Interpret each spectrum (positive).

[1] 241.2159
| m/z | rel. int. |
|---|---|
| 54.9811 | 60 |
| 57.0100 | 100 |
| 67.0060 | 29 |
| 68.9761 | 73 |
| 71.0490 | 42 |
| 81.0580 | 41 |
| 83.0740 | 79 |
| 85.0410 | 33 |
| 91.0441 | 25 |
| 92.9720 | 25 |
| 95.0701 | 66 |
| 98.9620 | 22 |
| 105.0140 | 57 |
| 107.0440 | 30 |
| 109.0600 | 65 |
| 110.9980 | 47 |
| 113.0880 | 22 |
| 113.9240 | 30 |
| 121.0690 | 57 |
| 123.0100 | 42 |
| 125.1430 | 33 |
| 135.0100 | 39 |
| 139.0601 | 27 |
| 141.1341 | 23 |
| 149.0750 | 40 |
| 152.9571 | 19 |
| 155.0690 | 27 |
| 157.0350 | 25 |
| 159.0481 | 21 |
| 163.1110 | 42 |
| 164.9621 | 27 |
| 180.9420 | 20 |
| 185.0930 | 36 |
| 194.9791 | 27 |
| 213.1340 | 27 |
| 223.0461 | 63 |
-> No confident match or formula. Eluted at 11.3 min.

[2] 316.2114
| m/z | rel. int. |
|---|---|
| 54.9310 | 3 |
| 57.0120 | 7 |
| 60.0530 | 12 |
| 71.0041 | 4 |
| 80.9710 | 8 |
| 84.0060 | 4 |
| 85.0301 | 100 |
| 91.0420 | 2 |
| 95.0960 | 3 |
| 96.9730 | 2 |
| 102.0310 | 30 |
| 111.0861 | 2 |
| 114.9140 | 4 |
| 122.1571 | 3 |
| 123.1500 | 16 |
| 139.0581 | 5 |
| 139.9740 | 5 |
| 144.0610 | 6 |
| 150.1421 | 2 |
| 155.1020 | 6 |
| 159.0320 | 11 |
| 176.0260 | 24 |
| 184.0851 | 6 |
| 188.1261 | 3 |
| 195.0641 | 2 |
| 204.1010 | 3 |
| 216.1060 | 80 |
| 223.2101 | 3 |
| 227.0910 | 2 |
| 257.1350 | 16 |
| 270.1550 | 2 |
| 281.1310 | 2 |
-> The ion is C16H30NO5+. This scan alone may not settle the call. Much of the strong signal is not assigned to this ion. Eluted at 11.2 min.

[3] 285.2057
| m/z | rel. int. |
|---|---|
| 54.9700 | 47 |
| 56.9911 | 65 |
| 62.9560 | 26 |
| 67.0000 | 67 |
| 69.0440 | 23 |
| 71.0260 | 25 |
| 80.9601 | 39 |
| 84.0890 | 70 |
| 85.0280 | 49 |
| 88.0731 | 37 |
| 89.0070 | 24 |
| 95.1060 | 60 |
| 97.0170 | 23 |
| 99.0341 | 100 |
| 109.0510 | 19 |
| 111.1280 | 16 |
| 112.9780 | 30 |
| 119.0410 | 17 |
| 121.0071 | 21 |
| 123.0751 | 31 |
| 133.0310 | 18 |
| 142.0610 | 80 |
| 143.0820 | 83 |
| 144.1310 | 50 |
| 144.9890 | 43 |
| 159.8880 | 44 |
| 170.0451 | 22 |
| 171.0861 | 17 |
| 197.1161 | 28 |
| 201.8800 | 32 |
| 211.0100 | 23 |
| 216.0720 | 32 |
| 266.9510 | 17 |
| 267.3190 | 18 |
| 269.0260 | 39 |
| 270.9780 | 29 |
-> Not annotated. Eluted at 11.2 min.

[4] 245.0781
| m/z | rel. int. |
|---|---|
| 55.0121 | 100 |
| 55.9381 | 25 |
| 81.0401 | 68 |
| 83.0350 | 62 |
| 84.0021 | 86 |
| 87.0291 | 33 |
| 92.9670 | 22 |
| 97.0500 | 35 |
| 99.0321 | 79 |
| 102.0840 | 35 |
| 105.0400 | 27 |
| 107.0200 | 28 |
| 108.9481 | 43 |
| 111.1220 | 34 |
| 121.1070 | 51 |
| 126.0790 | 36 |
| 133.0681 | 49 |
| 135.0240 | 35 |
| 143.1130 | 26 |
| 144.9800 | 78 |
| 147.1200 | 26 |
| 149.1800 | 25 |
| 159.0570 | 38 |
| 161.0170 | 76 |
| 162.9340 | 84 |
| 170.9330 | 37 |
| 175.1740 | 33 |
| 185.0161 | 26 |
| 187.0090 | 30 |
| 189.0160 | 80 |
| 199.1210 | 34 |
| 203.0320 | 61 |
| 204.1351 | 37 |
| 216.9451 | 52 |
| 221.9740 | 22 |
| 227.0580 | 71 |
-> Mass differences fit C4H8 to 189.0160. Ion formula probably C12H14NaO4+. This scan alone may not settle the call. Much of the strong signal is not assigned to this ion. Eluted at 11.3 min.

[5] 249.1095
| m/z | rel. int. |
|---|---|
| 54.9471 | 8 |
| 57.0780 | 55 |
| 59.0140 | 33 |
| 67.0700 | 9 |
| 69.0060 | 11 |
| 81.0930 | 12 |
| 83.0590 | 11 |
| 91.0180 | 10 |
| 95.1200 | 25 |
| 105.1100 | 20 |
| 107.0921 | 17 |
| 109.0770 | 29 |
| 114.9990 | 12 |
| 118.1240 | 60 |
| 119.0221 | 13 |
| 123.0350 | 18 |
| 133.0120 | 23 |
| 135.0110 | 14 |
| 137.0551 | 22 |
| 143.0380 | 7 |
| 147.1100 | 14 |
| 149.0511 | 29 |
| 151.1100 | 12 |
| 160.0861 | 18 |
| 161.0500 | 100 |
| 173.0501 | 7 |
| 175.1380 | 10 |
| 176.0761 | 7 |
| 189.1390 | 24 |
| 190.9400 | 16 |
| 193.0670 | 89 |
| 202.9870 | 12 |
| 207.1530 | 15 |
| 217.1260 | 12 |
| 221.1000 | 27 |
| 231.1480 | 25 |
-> The ion is C12H18NaO4+. Another ion of the same compound would help confirm this. Much of the strong signal is not assigned to this ion. Eluted at 11.3 min.

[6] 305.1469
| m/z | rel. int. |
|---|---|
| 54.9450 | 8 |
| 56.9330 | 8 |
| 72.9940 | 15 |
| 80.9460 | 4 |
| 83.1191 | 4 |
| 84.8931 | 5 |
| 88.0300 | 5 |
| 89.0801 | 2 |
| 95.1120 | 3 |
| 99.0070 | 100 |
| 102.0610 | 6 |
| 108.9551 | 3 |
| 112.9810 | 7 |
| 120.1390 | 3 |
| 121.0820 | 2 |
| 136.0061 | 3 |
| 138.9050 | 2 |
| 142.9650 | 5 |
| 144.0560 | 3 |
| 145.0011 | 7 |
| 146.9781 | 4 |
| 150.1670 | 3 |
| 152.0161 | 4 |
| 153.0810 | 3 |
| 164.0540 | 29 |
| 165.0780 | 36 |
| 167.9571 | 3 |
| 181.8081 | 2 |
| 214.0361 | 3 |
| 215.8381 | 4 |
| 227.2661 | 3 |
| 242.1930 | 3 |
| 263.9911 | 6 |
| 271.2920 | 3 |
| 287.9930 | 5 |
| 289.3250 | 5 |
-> Ion formula probably C14H22N2NaO4+. This scan alone may not settle the call. Eluted at 11.3 min.

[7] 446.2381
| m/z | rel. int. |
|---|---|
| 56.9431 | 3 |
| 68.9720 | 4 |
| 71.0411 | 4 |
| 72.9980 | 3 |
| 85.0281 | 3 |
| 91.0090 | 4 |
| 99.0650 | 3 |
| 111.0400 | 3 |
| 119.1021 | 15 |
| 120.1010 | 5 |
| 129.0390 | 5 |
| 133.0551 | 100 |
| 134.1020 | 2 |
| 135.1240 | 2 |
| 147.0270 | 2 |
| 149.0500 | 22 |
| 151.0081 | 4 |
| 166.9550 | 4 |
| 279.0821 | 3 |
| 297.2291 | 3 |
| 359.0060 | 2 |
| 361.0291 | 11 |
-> Ion formula probably C21H36NO9+. This scan alone may not settle the call. Much of the strong signal is not assigned to this ion. Eluted at 11.2 min.

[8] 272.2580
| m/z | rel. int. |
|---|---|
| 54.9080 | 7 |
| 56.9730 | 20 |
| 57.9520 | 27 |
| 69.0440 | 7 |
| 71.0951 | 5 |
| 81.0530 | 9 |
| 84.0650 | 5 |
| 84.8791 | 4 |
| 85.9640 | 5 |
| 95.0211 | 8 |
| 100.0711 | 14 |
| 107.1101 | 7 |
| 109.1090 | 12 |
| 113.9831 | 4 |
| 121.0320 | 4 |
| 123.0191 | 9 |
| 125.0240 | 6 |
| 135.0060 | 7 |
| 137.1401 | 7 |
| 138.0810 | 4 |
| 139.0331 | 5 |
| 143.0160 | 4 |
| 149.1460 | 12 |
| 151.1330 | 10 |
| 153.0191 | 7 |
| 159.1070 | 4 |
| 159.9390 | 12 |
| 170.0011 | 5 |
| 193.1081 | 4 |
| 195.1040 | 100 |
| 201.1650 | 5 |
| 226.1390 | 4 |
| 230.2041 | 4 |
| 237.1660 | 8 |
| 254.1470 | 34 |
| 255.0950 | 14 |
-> Ion formula probably C16H34NO2+. Much of the strong signal is not assigned to this ion. Eluted at 11.2 min.

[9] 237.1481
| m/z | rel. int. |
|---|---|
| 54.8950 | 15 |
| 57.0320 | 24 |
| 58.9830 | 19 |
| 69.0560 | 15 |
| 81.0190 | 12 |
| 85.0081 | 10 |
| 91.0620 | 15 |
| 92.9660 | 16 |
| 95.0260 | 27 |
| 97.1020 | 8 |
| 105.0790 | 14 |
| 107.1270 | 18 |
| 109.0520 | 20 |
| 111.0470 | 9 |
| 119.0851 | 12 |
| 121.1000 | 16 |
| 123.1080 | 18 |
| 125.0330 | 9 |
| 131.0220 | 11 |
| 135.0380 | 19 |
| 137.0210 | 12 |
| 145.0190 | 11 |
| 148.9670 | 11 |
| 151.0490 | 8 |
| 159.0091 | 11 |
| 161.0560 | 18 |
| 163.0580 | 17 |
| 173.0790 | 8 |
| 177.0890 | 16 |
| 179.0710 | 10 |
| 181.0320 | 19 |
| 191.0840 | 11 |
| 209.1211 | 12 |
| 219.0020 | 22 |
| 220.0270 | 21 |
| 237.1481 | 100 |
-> Ion formula probably C14H21O3+. This scan alone may not settle the call. Much of the strong signal is not assigned to this ion. Eluted at 11.2 min.

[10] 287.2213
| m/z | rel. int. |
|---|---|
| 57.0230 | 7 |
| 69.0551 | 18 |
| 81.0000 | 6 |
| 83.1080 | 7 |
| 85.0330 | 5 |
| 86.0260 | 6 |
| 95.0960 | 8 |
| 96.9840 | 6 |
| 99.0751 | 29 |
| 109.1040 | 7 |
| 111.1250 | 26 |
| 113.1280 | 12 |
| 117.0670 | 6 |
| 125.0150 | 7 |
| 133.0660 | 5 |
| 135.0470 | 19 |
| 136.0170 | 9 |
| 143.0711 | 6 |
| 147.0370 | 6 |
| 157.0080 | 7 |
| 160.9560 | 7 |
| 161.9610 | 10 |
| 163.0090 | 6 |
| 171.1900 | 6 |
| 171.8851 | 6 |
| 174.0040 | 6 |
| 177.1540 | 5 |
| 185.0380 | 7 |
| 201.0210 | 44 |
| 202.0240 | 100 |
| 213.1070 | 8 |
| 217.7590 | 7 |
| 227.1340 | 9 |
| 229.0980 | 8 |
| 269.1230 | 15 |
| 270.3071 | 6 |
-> Ion formula probably C16H31O4+. This scan alone may not settle the call. Much of the strong signal is not assigned to this ion. Eluted at 11.2 min.

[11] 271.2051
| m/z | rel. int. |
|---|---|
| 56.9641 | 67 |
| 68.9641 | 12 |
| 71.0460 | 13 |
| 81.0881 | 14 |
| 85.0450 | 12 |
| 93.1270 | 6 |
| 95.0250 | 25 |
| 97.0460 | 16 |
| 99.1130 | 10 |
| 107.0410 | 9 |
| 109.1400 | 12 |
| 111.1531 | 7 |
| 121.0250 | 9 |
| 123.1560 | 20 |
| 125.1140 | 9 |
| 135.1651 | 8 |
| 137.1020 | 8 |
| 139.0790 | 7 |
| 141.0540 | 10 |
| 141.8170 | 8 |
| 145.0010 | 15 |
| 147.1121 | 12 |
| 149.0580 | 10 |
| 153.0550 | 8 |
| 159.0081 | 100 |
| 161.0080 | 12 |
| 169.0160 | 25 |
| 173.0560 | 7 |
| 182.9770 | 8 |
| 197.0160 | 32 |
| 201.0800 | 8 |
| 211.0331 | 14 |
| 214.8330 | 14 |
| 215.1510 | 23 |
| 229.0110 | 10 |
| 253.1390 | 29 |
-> Unknown. Eluted at 11.3 min.

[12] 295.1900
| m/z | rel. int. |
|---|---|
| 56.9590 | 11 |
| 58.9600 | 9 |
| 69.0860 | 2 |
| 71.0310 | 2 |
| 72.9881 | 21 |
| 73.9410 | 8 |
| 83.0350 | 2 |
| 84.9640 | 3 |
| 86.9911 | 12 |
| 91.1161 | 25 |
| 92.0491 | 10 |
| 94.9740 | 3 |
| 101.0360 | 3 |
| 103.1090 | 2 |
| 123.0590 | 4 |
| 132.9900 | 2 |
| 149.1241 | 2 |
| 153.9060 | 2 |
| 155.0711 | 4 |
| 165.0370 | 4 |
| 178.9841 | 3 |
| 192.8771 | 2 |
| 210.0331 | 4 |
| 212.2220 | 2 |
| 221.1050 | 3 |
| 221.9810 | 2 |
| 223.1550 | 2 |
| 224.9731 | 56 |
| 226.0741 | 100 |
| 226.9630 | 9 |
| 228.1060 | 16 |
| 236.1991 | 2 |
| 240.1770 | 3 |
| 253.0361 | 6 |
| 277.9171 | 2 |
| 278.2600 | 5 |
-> Likely siloxane background ion. This scan alone may not settle the call. Eluted at 11.2 min.

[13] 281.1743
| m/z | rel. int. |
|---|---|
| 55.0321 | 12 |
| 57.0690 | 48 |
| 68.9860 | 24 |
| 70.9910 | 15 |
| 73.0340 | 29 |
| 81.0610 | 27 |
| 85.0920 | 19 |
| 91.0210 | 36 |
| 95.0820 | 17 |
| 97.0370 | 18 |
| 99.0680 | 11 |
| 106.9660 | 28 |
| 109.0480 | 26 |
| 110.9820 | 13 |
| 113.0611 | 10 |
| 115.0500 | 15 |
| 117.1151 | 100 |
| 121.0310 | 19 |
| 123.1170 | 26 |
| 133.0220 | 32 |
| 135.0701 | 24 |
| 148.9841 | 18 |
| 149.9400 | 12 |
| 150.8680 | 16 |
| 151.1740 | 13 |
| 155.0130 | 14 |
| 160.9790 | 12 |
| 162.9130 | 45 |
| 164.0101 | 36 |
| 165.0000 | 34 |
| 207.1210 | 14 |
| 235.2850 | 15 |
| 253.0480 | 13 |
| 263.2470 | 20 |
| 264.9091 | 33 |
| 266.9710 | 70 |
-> Ion formula probably C16H25O4+. This scan alone may not settle the call. Eluted at 11.2 min.

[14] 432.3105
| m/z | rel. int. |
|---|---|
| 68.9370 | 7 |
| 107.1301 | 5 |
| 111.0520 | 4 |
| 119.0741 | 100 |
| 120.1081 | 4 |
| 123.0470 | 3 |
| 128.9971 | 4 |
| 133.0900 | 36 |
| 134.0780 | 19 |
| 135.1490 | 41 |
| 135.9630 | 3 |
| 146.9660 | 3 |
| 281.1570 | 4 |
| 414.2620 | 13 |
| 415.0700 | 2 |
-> Ion formula probably C26H42NO4+. This scan alone may not settle the call. Eluted at 11.2 min.

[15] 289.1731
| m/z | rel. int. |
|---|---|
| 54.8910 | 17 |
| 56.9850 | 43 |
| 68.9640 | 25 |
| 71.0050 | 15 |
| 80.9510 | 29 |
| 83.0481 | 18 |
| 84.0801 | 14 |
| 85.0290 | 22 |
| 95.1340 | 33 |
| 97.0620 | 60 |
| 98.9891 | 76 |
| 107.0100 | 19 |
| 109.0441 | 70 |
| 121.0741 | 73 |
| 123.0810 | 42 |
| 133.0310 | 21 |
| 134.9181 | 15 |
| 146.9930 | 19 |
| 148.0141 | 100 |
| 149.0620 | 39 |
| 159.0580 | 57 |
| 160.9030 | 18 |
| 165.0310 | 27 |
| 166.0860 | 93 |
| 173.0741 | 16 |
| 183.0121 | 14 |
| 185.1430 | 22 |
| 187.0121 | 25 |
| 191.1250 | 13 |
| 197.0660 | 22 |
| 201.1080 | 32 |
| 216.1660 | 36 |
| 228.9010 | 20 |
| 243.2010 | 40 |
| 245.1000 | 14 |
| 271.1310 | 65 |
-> No annotation. Eluted at 11.4 min.

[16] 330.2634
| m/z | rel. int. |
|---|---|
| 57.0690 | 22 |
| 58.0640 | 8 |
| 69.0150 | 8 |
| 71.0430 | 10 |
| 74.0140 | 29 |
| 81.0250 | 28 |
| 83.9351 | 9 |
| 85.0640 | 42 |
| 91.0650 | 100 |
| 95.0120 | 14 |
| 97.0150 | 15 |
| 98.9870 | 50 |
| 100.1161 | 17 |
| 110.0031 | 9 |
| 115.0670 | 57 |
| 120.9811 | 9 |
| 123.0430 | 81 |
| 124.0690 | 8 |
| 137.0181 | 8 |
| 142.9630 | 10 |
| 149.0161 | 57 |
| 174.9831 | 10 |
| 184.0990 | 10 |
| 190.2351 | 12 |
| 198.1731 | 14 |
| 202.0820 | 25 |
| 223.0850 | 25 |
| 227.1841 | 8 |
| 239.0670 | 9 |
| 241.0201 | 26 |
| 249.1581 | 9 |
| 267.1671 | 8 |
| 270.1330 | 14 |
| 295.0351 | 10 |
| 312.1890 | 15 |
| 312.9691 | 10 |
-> Ion formula probably C18H36NO4+. Much of the strong signal is not assigned to this ion. Eluted at 11.3 min.

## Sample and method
Organism or sample type: Homo sapiens
Mass spectrometer: Orbitrap Eclipse
Preparation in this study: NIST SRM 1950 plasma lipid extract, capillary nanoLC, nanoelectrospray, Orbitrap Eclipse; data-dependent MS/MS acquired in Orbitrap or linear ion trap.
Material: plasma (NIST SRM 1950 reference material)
Method: MS/MS in quadrupole linear ion trap
Dataset: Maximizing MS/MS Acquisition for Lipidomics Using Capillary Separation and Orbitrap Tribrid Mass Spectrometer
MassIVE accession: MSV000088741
